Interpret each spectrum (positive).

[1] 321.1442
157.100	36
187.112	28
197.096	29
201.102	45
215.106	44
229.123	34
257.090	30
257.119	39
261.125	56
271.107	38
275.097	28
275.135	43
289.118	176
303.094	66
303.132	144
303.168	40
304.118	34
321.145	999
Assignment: No confident formula. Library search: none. RT 193 s.

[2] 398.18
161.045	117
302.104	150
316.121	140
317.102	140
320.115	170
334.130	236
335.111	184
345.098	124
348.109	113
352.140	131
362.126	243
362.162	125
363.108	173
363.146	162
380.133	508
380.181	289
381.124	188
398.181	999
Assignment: No confident formula. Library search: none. RT 190 s.

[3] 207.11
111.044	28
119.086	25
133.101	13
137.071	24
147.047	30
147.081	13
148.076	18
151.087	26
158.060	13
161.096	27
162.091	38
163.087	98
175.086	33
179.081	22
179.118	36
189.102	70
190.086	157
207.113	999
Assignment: By mass alone: 151.087 C8H11N2O+. No confident formula. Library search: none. RT 141 s.

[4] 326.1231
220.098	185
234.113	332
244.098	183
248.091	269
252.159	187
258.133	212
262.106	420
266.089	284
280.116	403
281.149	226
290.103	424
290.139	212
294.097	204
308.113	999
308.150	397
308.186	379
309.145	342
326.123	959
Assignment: No confident formula. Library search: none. RT 187 s.

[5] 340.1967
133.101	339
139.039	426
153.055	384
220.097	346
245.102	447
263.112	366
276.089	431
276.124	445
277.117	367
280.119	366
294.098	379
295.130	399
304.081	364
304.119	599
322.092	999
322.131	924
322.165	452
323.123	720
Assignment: By mass alone: 139.039 C7H7O3+, 133.101 C10H13+. No confident formula. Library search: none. RT 152 s.

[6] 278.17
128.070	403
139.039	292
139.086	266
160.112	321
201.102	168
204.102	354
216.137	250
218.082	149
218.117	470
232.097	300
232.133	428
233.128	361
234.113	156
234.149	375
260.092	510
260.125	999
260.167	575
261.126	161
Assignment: By mass alone: 160.112 C11H14N+. No confident formula. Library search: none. RT 149 s.

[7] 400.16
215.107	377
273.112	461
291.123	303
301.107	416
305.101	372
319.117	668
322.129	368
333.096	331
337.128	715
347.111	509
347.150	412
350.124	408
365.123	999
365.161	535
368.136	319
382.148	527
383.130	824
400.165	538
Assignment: No confident formula. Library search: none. RT 238 s.

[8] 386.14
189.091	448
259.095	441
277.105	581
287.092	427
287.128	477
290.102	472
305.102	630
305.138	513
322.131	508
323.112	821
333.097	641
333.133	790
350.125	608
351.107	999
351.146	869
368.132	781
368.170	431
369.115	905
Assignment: No confident formula. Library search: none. RT 204 s.

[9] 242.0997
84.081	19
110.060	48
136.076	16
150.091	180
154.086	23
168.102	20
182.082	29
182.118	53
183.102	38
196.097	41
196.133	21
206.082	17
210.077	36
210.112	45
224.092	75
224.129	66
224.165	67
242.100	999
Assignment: By mass alone: 84.081 C5H10N+. No confident formula. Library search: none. RT 166 s.

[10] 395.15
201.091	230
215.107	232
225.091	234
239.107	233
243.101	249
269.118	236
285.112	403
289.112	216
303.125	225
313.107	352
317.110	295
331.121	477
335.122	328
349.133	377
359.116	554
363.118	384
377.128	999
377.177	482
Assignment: Likely calcium adduct ion: CaC16H32O6Cl+. Estimated probability 0.72. RT 190 s.

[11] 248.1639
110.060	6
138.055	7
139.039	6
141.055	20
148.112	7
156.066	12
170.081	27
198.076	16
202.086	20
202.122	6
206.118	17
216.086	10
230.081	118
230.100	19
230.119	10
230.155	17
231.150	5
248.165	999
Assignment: By mass alone: 148.112 C10H14N+, 138.055 C7H8NO2+. No confident formula. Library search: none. RT 138 s.

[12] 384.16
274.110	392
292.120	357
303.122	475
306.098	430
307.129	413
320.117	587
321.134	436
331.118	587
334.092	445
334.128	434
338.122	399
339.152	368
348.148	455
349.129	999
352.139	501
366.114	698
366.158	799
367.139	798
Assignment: Likely metal adduct ion. Estimated probability 0.61. RT 235 s.

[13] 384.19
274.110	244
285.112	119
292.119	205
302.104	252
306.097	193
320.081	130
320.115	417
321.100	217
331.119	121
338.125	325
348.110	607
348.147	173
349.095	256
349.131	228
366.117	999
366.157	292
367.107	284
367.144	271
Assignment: No confident formula. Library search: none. RT 160 s.

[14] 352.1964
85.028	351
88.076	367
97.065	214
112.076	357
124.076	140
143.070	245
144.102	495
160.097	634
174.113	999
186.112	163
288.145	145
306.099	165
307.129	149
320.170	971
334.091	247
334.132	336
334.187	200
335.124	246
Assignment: By mass alone: 174.113 C8H16NO3+, 143.070 C7H11O3+, 97.065 C6H9O+, 88.076 C4H10NO+, 85.028 C4H5O2+. No confident formula. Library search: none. RT 136 s.

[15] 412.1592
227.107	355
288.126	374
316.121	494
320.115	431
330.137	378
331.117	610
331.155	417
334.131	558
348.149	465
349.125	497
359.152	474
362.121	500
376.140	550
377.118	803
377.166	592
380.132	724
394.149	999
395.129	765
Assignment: No confident formula. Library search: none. RT 262 s.

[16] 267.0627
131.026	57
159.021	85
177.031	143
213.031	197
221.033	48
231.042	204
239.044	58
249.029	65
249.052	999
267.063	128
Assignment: No confident formula. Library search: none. RT 52 s.

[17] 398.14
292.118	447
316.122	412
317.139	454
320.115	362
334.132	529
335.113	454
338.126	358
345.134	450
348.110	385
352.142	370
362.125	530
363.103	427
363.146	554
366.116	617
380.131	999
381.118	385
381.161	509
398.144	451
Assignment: No confident formula. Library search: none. RT 229 s.

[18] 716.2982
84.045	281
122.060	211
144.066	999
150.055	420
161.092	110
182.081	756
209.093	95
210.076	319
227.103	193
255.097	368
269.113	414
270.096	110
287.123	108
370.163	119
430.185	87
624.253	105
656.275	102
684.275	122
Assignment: By mass alone: 161.092 C6H13N2O3+, 144.066 C6H10NO3+, 122.060 C7H8NO+, 84.045 C4H6NO+. No confident formula. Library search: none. RT 266 s.

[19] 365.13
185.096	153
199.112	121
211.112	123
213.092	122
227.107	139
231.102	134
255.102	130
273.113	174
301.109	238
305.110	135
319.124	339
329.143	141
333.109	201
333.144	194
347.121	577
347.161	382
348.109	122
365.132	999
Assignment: No confident formula. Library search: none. RT 184 s.

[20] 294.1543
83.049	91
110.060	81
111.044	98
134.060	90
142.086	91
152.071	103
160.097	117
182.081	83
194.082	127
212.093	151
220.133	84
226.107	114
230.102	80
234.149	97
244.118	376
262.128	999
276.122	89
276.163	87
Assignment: By mass alone: 152.071 C8H10NO2+, 111.044 C6H7O2+, 110.060 C6H8NO+, 83.049 C5H7O+. No confident formula. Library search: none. RT 40 s.

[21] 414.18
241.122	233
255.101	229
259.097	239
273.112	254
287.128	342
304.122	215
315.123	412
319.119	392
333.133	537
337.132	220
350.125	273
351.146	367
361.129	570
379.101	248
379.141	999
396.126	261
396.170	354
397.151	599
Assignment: Likely metal adduct ion. Estimated probability 0.74. RT 239 s.

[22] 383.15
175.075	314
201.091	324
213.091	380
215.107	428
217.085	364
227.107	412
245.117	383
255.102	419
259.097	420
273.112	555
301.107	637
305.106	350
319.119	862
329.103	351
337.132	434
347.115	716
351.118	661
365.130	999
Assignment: Likely calcium adduct ion: CaC13H30N3O5Cl+. Estimated probability 0.70. RT 198 s.

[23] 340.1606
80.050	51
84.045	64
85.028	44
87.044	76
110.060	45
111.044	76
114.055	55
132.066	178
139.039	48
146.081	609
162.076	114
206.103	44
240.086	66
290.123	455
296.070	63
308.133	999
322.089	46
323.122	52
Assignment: By mass alone: 146.081 C6H12NO3+, 132.066 C5H10NO3+, 114.055 C5H8NO2+, 87.044 C4H7O2+, 84.045 C4H6NO+, 80.050 C5H6N+. No confident formula. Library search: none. RT 53 s.

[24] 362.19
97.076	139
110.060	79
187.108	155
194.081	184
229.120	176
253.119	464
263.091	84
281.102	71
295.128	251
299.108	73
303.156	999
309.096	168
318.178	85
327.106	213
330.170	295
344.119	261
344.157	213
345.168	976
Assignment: By mass alone: 110.060 C6H8NO+, 97.076 C5H9N2+. No confident formula. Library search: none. RT 148 s.

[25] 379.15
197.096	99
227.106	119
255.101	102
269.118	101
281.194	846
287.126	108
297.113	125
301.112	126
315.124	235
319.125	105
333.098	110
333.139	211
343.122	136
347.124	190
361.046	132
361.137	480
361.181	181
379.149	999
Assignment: No confident formula. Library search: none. RT 199 s.

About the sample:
Source given for the study: environmental samples
Mass spectrometer: Q Exactive
Preparation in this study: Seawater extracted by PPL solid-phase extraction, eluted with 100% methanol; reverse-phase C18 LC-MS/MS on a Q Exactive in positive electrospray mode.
Material: seawater dissolved organic matter
Method: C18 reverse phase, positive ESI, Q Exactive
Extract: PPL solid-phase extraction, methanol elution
Latitude and longitude as deposited: 34.85 N, 121.40 W
Study: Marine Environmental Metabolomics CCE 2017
